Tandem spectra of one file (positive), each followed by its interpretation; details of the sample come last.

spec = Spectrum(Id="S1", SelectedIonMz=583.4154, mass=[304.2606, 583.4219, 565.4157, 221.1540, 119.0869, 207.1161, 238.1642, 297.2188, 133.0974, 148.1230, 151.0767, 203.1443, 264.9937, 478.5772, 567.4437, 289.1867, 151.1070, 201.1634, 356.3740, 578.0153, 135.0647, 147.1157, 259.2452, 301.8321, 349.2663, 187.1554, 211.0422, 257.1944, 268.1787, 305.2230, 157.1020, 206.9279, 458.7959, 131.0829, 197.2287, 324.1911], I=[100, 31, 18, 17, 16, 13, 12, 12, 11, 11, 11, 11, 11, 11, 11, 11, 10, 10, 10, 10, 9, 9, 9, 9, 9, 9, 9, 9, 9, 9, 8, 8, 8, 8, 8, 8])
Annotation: Best ion formula, uncertain: C40H55O3+. This spectrum alone may not be enough to confirm it. Some main peaks are unassigned, so the spectrum may be mixed. Observed at 9.5 min.

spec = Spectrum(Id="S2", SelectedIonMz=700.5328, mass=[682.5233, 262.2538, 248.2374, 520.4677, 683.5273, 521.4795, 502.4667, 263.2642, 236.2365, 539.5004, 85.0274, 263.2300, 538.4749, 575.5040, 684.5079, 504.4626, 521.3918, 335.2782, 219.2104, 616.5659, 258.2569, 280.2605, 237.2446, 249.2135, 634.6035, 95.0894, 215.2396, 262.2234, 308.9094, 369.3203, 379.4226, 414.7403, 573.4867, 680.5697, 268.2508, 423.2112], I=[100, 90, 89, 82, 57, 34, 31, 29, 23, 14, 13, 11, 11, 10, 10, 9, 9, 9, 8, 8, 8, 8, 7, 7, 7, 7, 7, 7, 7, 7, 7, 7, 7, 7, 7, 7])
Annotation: Ion formula C39H74NO9+; adduct and structure open. A better scan would help confirm this. Observed at 11.3 min.

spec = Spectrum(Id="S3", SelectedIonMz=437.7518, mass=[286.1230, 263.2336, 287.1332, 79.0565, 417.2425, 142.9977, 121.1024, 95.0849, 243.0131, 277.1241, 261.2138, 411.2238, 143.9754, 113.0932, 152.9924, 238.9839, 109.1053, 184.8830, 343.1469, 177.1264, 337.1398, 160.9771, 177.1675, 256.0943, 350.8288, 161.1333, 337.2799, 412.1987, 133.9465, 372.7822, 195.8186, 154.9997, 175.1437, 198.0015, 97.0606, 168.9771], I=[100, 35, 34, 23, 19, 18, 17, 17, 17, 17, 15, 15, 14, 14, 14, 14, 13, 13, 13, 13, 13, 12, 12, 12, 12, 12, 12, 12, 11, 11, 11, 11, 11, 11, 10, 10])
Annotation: Fragments with one fitting formula: 142.9977 C5H3O5+, 95.0849 C7H11+. No confident formula. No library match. Observed at 12.5 min.

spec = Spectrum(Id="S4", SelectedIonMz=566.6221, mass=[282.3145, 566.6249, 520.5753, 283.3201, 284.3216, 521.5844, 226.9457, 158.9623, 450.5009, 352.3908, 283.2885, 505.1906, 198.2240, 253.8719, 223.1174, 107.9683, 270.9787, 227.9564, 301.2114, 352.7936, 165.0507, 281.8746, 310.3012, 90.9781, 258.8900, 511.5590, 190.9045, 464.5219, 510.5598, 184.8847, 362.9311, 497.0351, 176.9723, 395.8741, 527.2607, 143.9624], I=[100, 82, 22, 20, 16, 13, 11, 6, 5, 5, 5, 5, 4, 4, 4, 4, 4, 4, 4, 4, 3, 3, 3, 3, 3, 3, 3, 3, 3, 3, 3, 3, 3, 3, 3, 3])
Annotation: Best ion formula, uncertain: C38H80NO+. A better scan would help confirm this. Observed at 14.2 min.
Assigned peaks: 282.3145 C19H40N+; 566.6249 C38H80NO+ (precursor)

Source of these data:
Organism or sample type: Citrus sinensis
MS platform: maXis 4G
Preparation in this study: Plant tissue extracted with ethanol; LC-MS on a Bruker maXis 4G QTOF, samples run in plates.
Hlb disease rating: 4
Genotype: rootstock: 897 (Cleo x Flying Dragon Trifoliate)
Strain: Ruby Red
Material: Budwood
Health: Sick
Study: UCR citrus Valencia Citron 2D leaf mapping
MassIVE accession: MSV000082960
